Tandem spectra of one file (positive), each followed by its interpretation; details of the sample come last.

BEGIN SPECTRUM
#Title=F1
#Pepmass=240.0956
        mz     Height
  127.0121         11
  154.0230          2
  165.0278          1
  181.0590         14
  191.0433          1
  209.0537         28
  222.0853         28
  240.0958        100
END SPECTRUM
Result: Ion formula probably C13H17ClNO+. What was isolated is the M+2 isotope of that ion. It comes off at 8.4 min.

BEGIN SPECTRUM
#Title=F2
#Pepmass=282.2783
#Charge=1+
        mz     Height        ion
   95.0855         11   C7H11+
   97.1011         14   C7H13+
  109.1011         10   C8H13+
  111.1168         11   C8H15+
  114.0912         12 C6H12NO+
  121.1010          9   C9H13+
  128.1068         10 C7H14NO+
  135.1167         13  C10H15+
  142.1224          7 C8H16NO+
  149.1323         13  C11H17+
  163.1479          8
  247.2416         35 C18H31+ loss of H2O + NH3
  265.2522         31 C18H33O+ loss of NH3
  282.2788        100 C18H36NO+ (precursor)
END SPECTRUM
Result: A weak lead: FA 18:1 amide, C18H35NO, [M+H]+. (p = 0.50). It comes off at 7.8 min.

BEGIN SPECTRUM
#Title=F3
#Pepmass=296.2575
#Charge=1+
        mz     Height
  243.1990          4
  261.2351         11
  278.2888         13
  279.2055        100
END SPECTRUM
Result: Ion formula C18H34NO2+; adduct and structure open. This ion alone may not settle the call. Some main peaks are unassigned, so the spectrum may be mixed. It comes off at 8.3 min.

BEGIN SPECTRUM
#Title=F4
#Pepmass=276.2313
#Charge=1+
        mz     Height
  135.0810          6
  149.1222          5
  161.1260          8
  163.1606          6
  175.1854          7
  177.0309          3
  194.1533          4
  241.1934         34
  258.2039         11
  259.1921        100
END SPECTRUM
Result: Ion formula probably C18H30NO+. It comes off at 8.4 min.

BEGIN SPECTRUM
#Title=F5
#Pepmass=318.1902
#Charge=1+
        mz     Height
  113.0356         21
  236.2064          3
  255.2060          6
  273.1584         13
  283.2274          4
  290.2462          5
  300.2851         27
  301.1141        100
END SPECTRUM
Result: Ion formula probably C15H28NO6+. A better scan would help confirm this. Some main peaks are unassigned, so the spectrum may be mixed. It comes off at 7.3 min.

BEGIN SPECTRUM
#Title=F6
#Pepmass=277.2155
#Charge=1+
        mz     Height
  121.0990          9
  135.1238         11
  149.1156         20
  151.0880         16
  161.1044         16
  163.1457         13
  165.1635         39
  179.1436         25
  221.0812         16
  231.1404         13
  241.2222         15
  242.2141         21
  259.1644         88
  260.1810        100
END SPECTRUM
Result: Ion formula probably C18H29O2+. Some main peaks are unassigned, so the spectrum may be mixed. It comes off at 7.1 min.

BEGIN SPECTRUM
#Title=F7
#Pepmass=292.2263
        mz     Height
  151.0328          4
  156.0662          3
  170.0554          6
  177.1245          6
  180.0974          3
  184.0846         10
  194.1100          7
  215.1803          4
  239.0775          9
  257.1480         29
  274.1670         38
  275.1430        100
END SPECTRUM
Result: Ion formula probably C18H30NO2+. Some main peaks are unassigned, so the spectrum may be mixed. It comes off at 7.8 min.

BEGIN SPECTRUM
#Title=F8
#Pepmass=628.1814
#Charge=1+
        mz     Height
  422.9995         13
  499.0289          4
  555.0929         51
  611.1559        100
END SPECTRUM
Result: Mass differences fit NH3 to 611.1559. Candidate ion formulas, none certain: C22H34N3O18+ (score 0.72, explains 96%); C34H30NO11+ (score 0.14, explains 92%). Under C22H34N3O18+: assigned ions: 611.1559 C22H31N2O18+, 555.0929 C18H23N2O18+, 422.9995 C8H11N2O18+. It comes off at 7.6 min.

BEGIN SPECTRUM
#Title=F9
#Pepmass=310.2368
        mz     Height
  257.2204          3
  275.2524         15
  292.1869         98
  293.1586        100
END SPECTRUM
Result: Ion formula C18H32NO3+; adduct and structure open. A better scan would help confirm this. Some main peaks are unassigned, so the spectrum may be mixed. It comes off at 7.0 min.

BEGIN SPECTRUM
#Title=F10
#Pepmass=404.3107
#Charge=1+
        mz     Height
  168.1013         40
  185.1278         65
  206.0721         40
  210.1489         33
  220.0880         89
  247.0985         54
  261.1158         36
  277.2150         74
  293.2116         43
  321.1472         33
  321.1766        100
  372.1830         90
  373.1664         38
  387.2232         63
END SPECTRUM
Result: Unknown. It comes off at 7.1 min.

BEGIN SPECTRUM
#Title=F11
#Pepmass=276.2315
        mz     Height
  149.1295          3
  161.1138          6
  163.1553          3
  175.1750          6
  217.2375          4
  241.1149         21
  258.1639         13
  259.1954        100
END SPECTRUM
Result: Ion formula C18H30NO+; adduct and structure open. A better scan would help confirm this. It comes off at 7.1 min.

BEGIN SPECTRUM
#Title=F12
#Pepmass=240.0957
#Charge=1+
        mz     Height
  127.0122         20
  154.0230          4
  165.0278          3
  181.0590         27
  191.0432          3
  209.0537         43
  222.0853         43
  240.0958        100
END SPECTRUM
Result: Ion formula probably C13H17ClNO+. What was isolated is the M+2 isotope of that ion. It comes off at 7.2 min.

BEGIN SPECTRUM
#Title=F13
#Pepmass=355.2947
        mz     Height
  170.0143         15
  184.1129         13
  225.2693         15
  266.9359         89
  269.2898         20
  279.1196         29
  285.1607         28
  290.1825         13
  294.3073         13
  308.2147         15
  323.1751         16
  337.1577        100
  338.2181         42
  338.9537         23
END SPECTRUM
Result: Ion formula probably C20H39N2O3+. A better scan would help confirm this. It comes off at 7.2 min.

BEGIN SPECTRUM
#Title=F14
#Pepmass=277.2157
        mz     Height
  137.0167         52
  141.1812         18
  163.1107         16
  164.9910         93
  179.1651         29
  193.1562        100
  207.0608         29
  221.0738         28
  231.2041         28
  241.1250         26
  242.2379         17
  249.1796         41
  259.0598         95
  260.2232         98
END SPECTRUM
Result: Ion formula probably C18H29O2+. A better scan would help confirm this. Some main peaks are unassigned, so the spectrum may be mixed. It comes off at 8.3 min.

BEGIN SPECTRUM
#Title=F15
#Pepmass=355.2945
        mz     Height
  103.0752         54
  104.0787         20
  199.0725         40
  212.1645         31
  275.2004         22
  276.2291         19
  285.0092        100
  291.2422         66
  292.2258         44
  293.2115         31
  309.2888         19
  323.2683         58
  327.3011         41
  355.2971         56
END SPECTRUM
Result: Likely siloxane background ion. A better scan would help confirm this. (p = 0.93). It comes off at 8.2 min.

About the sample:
Organism: Mus musculus
MS platform: LTQ Orbitrap Velos
Extract: MPLEx chloroform/methanol, lipid phase
Strain: C57BL/6J
Time: 6 days
Method: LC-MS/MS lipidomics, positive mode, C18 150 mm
Material: brain cortex
Treatment: wild-type West Nile virus
Data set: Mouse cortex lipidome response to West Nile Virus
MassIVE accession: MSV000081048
